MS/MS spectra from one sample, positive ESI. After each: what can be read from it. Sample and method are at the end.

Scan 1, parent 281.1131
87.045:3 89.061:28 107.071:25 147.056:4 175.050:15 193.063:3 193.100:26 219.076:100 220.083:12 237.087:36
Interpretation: Tentative composition C13H17N2O5+. This scan alone may not settle the call. Estimated probability 0.65. Retention time: 14 s.
Structure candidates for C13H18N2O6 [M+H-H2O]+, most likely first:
Cc1ccc(NC(=O)OCCO)cc1NC(=O)OCCO, p=0.18
other, p=0.82
Peak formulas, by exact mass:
89.061 C4H9O2+ (C9H8N2O3 lost)
107.071 C4H11O3+ (C9H6N2O2 lost)
147.056 C8H7N2O+ (C5H10O4 lost)
175.050 C9H7N2O2+ (C4H10O3 lost)
193.100 C10H13N2O2+ (C3H4O3 lost)
219.076 C11H11N2O3+ (C2H6O2 lost)
237.087 C11H13N2O4+ (C2H4O lost)

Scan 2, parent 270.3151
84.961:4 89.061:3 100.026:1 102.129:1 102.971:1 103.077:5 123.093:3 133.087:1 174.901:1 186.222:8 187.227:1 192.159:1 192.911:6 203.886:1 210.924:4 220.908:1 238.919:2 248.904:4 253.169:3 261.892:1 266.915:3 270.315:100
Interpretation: Tentative composition C18H40N+. This scan alone may not settle the call. Retention time: 16 s.

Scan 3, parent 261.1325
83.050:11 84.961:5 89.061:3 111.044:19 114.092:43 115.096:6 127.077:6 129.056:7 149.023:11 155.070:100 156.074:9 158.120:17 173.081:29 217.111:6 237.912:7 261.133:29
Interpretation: Reads as magnesium adduct ion (MgC12H19N3O2+). Estimated probability 0.65. Retention time: 16 s.

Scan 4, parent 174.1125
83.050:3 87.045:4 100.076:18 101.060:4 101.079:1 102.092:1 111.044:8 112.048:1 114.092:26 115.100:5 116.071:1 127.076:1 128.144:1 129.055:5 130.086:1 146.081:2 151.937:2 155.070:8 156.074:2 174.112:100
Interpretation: Ion C8H16NO3+, likely [M+H]+ of C8H15NO3; structure open. Estimated probability 0.73. Retention time: 18 s.
Peak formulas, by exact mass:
83.050 C5H7O+ (C3H9NO2 lost)
87.045 C4H7O2+ (C4H9NO lost)
100.076 C5H10NO+ (C3H6O2 lost)
101.060 C5H9O2+ (C3H7NO lost)
102.092 C5H12NO+ (C3H4O2 lost)
111.044 C6H7O2+ (C2H9NO lost)
114.092 C6H12NO+ (C2H4O2 lost)
116.071 C5H10NO2+ (C3H6O lost)
129.055 C6H9O3+ (C2H7N lost)
146.081 C6H12NO3+ (C2H4 lost)
174.112 precursor

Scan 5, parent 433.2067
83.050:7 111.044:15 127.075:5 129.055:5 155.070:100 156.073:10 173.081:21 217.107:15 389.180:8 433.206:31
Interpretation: Tentatively 1,4,7,14,17,20-hexaoxacyclohexacosane-8,13,21,26-tetrone, O=C1CCCCC(=O)OCCOCCOC(=O)CCCCC(=O)OCCOCCO1 (C20H32O10, [M+H]+). Likely class: Carboxylic acids and derivatives. Estimated probability 0.67. Retention time: 19 s.
Structure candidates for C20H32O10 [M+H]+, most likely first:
1,4,7,14,17,20-hexaoxacyclohexacosane-8,13,21,26-tetrone, O=C1CCCCC(=O)OCCOCCOC(=O)CCCCC(=O)OCCOCCO1, p=0.67
other, p=0.33
Peak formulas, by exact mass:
83.050 C5H7O+
111.044 C6H7O2+
127.075 C7H11O2+
129.055 C6H9O3+
217.107 C10H17O5+
389.180 C18H29O9+ (C2H4O lost)
433.206 precursor

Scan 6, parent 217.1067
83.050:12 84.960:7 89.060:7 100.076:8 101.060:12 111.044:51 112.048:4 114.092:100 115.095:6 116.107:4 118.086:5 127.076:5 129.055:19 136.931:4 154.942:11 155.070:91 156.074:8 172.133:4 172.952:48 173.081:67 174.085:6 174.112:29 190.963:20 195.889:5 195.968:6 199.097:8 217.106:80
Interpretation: Tentative composition C10H17O5+. Estimated probability 0.53. Retention time: 20 s.
Peak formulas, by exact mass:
83.050 C5H7O+ (C5H10O4 lost)
89.060 C4H9O2+ (C6H8O3 lost)
101.060 C5H9O2+ (C5H8O3 lost)
111.044 C6H7O2+ (C4H10O3 lost)
127.076 C7H11O2+ (C3H6O3 lost)
129.055 C6H9O3+ (C4H8O2 lost)
199.097 C10H15O4+ (H2O lost)
217.106 precursor

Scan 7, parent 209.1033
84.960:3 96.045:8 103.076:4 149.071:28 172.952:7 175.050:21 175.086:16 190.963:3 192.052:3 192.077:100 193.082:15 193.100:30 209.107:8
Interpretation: Ion C9H13N4O2+, likely [M+H]+ of C9H12N4O2; structure open. Estimated probability 0.70. Retention time: 20 s.
Structure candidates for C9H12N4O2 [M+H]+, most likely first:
[3-(carbamoylamino)-4-methylphenyl]urea, Cc1ccc(NC(N)=O)cc1NC(N)=O, p=0.41
[3-(carbamoylamino)-2-methylphenyl]urea, Cc1c(NC(N)=O)cccc1NC(N)=O, p=0.03
other, p=0.56
Peak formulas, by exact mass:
96.045 C5H6NO+ (C4H7N3O lost)
103.076 C5H11O2+ (C4H2N4 lost)
149.071 C8H9N2O+ (CH4N2O lost)
192.077 C9H10N3O2+ (NH3 lost)
209.107 precursor

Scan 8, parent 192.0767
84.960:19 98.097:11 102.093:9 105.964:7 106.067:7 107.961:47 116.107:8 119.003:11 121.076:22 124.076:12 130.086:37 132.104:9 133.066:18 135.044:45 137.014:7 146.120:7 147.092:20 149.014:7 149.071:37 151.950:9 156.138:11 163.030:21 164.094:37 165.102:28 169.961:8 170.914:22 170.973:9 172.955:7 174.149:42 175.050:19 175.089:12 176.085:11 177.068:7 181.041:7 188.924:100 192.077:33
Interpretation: Ion formula C9H10N3O2+; adduct and structure open. This scan alone may not settle the call. Retention time: 20 s.

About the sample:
Species: Homo sapiens
Acquired on: Q Exactive
Study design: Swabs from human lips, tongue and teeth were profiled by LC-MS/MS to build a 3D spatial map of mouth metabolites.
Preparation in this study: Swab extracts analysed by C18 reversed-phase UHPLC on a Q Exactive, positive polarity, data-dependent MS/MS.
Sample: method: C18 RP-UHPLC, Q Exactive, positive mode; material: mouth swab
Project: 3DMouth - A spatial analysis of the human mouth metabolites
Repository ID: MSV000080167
